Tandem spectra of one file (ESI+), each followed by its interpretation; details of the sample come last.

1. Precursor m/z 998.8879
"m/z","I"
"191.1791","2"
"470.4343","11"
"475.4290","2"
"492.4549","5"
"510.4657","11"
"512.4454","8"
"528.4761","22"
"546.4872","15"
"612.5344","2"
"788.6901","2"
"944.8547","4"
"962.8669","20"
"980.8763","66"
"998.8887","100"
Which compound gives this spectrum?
Mass differences fit H2O to 980.8763, 2 H2O to 962.8669. Eluted at 31.7 min.

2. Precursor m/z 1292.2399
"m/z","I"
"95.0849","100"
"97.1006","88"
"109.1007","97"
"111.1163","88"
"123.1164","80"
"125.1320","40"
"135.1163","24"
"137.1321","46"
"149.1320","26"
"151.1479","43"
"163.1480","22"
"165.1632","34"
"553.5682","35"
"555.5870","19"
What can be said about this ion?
By mass alone: 165.1632 C12H21+, 163.1480 C12H19+, 151.1479 C11H19+, 149.1320 C11H17+, 137.1321 C10H17+, 135.1163 C10H15+, 125.1320 C9H17+, 123.1164 C9H15+, 111.1163 C8H15+, 109.1007 C8H13+, 97.1006 C7H13+, 95.0849 C7H11+. Eluted at 31.7 min.

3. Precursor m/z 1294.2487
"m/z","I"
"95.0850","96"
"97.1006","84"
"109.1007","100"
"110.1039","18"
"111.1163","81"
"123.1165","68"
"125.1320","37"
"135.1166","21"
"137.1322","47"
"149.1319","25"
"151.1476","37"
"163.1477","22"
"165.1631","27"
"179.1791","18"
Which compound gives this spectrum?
By mass alone: 165.1631 C12H21+, 163.1477 C12H19+, 151.1476 C11H19+, 149.1319 C11H17+, 137.1322 C10H17+, 135.1166 C10H15+, 125.1320 C9H17+, 123.1165 C9H15+, 111.1163 C8H15+, 109.1007 C8H13+, 97.1006 C7H13+, 95.0850 C7H11+. Eluted at 31.7 min.

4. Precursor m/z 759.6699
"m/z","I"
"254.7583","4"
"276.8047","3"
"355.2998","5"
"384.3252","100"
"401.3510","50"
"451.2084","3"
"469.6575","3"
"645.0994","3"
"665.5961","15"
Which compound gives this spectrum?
Formula candidates: C44H92N2O5P+ (72% of fragment height); C51H87N2O2+ (72% of fragment height). Eluted at 31.8 min.

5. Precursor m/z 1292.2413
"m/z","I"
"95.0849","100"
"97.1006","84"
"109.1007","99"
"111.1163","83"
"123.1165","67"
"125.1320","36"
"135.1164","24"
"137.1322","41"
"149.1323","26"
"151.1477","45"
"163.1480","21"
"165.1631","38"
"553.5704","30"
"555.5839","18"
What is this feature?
By mass alone: 165.1631 C12H21+, 163.1480 C12H19+, 151.1477 C11H19+, 149.1323 C11H17+, 137.1322 C10H17+, 135.1164 C10H15+, 125.1320 C9H17+, 123.1165 C9H15+, 111.1163 C8H15+, 109.1007 C8H13+, 97.1006 C7H13+, 95.0849 C7H11+. Eluted at 31.9 min.

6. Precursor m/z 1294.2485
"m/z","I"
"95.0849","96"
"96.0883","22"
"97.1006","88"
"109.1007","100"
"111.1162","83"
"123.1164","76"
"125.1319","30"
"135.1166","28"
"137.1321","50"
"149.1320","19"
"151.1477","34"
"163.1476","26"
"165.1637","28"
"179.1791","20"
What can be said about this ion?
By mass alone: 165.1637 C12H21+, 163.1476 C12H19+, 151.1477 C11H19+, 149.1320 C11H17+, 137.1321 C10H17+, 135.1166 C10H15+, 125.1319 C9H17+, 123.1164 C9H15+, 111.1162 C8H15+, 109.1007 C8H13+, 97.1006 C7H13+, 95.0849 C7H11+. Eluted at 31.9 min.

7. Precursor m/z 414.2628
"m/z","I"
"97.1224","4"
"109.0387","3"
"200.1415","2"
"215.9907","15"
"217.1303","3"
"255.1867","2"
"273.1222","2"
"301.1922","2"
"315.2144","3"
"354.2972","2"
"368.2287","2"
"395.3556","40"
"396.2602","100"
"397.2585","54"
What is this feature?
Ion formula C25H36NO4+; adduct and structure open. A better scan would help confirm this. Eluted at 31.9 min.

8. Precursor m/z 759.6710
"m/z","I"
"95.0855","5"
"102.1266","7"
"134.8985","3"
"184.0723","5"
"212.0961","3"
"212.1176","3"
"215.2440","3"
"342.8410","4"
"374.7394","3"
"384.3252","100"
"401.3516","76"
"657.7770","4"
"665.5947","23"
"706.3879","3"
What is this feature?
By mass alone: 102.1266 C6H16N+, 95.0855 C7H11+. Formula candidates: C44H92N2O5P+ (73% of fragment height). Eluted at 31.9 min.

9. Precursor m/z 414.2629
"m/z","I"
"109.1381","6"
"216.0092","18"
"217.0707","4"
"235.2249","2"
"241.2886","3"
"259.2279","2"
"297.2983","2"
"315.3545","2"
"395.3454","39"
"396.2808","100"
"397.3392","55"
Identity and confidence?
Ion formula C25H36NO4+; adduct and structure open. A better scan would help confirm this. Much of the strong signal is not assigned to this ion. Eluted at 32.0 min.

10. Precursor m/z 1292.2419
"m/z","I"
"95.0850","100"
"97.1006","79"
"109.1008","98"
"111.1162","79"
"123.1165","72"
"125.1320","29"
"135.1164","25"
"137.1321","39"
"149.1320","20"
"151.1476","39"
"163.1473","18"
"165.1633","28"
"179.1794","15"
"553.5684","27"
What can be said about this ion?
By mass alone: 165.1633 C12H21+, 163.1473 C12H19+, 151.1476 C11H19+, 149.1320 C11H17+, 137.1321 C10H17+, 135.1164 C10H15+, 125.1320 C9H17+, 123.1165 C9H15+, 111.1162 C8H15+, 109.1008 C8H13+, 97.1006 C7H13+, 95.0850 C7H11+. Eluted at 32.0 min.

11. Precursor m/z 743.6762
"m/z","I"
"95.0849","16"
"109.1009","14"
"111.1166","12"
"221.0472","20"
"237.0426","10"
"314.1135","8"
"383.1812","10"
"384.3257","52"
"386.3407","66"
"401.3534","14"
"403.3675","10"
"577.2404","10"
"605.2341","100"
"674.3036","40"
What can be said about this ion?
Ion formula probably C49H88N2NaO+. A better scan would help confirm this. Confidence 0.80. Eluted at 32.0 min.
Annotated peaks: 403.3675: C26H47N2O+ | 401.3534: C26H45N2O+ | 386.3407: C26H44NO+ | 384.3257: C26H42NO+ | 111.1166: C8H15+ | 109.1009: C8H13+ | 95.0849: C7H11+

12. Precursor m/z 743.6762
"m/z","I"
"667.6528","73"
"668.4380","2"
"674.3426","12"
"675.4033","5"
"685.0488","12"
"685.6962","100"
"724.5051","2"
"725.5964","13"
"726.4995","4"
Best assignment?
Ion formula probably C49H88N2NaO+. A better scan would help confirm this. Much of the strong signal is not assigned to this ion. Eluted at 32.0 min.

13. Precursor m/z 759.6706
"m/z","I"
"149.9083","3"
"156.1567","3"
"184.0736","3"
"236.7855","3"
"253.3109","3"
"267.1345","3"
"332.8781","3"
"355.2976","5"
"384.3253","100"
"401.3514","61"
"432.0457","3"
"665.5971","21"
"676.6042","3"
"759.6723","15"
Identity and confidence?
Formula candidates: C44H92N2O5P+ (68% of fragment height). Eluted at 32.1 min.

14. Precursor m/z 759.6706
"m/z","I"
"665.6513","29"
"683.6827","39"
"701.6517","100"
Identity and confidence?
Formula candidates: C44H92N2O5P+ (86% of fragment height). Eluted at 32.1 min.

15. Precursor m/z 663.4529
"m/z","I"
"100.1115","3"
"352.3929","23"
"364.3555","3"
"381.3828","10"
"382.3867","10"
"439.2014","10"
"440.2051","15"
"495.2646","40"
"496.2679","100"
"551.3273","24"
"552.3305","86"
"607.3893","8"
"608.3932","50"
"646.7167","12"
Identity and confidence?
Ion formula C42H64O4P+; adduct and structure open. Much of the strong signal is not assigned to this ion. Eluted at 32.1 min.

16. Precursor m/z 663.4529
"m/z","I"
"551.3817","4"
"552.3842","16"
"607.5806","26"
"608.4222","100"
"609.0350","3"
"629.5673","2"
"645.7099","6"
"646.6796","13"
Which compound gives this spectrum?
Ion formula C42H64O4P+; adduct and structure open. A better scan would help confirm this. Eluted at 32.1 min.

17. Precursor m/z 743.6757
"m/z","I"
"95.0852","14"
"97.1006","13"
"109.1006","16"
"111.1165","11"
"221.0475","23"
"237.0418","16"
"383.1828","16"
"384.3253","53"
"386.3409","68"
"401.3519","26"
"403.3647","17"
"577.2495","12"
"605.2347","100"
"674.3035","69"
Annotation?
Ion formula probably C49H88N2NaO+. A better scan would help confirm this. Eluted at 32.2 min.

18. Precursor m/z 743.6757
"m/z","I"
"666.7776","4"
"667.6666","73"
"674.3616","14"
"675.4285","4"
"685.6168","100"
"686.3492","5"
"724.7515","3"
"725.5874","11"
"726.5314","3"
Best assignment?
Ion formula probably C49H88N2NaO+. A better scan would help confirm this. Eluted at 32.2 min.

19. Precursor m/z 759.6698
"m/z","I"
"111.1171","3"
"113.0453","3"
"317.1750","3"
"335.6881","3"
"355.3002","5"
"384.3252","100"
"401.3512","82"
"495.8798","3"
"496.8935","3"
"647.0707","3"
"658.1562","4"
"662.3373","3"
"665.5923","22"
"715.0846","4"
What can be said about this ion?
Formula candidates: C44H92N2O5P+ (62% of fragment height). Eluted at 32.2 min.

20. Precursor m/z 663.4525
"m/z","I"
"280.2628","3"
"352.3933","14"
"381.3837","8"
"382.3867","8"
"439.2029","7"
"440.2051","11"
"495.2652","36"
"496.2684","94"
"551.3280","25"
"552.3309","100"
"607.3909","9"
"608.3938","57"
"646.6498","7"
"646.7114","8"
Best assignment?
Ion formula C42H64O4P+; adduct and structure open. Eluted at 32.3 min.

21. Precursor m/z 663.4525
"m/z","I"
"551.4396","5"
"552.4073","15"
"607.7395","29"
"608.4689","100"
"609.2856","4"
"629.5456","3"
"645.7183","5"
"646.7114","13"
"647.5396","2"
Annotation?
Ion formula C42H64O4P+; adduct and structure open. A better scan would help confirm this. Much of the strong signal is not assigned to this ion. Eluted at 32.3 min.

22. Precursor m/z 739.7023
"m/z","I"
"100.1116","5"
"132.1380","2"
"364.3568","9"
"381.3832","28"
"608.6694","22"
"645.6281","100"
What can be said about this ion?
Formula candidates: C49H91N2O2+ (85% of fragment height). Assuming C49H91N2O2+: assigned ions: 608.6694 C41H86NO+, 381.3832 C24H49N2O+, 364.3568 C24H46NO+, 100.1116 C6H14N+. Eluted at 32.3 min.

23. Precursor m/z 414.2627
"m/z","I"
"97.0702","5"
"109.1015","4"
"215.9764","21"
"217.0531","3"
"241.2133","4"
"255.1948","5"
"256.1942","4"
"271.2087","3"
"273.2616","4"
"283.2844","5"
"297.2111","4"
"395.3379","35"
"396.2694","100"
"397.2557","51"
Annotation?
Ion formula C25H36NO4+; adduct and structure open. A better scan would help confirm this. Much of the strong signal is not assigned to this ion. Eluted at 32.3 min.

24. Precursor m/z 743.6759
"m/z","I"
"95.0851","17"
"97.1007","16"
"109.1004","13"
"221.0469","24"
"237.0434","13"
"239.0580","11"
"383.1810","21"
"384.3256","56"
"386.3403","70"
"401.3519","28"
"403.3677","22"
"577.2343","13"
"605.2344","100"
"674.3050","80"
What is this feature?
Ion formula probably C49H88N2NaO+. A better scan would help confirm this. Eluted at 32.3 min.

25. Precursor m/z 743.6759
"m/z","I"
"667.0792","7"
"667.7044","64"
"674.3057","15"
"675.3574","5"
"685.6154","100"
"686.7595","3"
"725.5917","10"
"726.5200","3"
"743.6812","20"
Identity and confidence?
Ion formula probably C49H88N2NaO+. A better scan would help confirm this. Eluted at 32.3 min.

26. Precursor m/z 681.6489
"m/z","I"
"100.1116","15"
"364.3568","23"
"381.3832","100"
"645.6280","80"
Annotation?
[M+H]+ of C42H84N2O4; a weak lead is CCCCCCC(O)CCCCCCCCCCC(=O)NCCCCCCNC(=O)CCCCCCCCCCC(O)CCCCCC or something close to it. Class: Fatty Acyls. Confidence 0.59. Eluted at 32.4 min.
Possible structures for C42H84N2O4 [M+H]+ (probability): CCCCCCC(O)CCCCCCCCCCC(=O)NCCCCCCNC(=O)CCCCCCCCCCC(O)CCCCCC 0.59 | other 0.41
Annotated peaks: 645.6280: C42H81N2O2+ (2 H2O lost) | 381.3832: C24H49N2O+ | 364.3568: C24H46NO+ | 100.1116: C6H14N+

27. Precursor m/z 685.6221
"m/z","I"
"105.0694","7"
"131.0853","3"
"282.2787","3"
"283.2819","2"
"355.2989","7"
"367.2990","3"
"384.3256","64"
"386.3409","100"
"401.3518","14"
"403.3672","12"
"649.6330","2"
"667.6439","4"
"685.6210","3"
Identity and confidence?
Ion formula probably C44H81N2O3+. Confidence 0.67. Eluted at 32.4 min.
Possible structures for C44H80N2O3 [M+H]+ (probability): CCCCCCCCCCCCCCCCCC(=O)NCc1cccc(CNC(=O)CCCCCCCCCCC(O)CCCCCC)c1 0.15 | CCCCCCCCCCCCCCCCCC(=O)NCc1ccc(CNC(=O)CCCCCCCCCCC(O)CCCCCC)cc1 (in silico) 0.04 | other 0.81
Annotated peaks: 685.6210: precursor | 403.3672: C26H47N2O+ | 401.3518: C26H45N2O+ | 386.3409: C26H44NO+ | 384.3256: C26H42NO+ | 355.2989: C25H39O+ | 105.0694: C8H9+

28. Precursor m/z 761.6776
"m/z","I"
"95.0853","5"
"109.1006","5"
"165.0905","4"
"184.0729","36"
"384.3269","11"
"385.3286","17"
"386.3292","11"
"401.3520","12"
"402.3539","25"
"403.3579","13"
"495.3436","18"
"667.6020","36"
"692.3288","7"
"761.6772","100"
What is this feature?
By mass alone: 109.1006 C8H13+, 95.0853 C7H11+. Eluted at 32.4 min.

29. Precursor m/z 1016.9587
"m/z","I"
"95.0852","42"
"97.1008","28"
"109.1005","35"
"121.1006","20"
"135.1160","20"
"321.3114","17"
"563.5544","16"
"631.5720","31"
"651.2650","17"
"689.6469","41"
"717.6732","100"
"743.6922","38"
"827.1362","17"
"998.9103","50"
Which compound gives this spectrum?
Ion formula probably C65H126NO6+. Class: Glycerolipids. Confidence 0.58. Eluted at 32.4 min.
Annotated peaks: 743.6922: C49H91O4+ | 717.6732: C47H89O4+ | 135.1160: C10H15+ | 121.1006: C9H13+ | 109.1005: C8H13+ | 97.1008: C7H13+ | 95.0852: C7H11+

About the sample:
Source given for the study: soil microbial community
Acquired on: LTQ Orbitrap Velos Pro
This injection: treatment: rewetting with water to 19% gravimetric water; material: arid grassland soil; method: LC-MS/MS positive mode, reversed-phase lipidomics; time: 30 min after wet-up
Title: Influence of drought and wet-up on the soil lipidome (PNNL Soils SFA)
